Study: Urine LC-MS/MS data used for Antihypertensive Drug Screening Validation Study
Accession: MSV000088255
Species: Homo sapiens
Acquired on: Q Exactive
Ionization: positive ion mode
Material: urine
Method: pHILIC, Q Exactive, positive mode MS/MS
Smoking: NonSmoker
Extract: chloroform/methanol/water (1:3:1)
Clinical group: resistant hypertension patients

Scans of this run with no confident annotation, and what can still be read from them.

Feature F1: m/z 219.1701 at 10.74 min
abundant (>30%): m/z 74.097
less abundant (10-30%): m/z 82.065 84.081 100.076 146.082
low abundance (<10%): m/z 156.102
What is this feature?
By mass alone: 100.076 C5H10NO+, 84.081 C5H10N+, 74.097 C4H12N+. No formula scored well. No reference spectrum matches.

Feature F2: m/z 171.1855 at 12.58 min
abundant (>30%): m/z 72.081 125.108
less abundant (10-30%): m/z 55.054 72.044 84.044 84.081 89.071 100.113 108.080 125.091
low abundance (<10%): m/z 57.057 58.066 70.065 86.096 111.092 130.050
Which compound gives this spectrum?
By mass alone: 100.113 C6H14N+, 86.096 C5H12N+, 84.081 C5H10N+, 72.081 C4H10N+, 55.054 C4H7+. No formula scored well. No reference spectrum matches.

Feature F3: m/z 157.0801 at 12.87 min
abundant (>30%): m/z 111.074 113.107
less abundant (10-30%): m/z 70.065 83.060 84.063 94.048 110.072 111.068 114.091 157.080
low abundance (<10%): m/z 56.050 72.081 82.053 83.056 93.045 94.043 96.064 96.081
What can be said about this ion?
Best ion formula, uncertain: C6H10N3O2+. The selected precursor is its M+1 isotope peak.
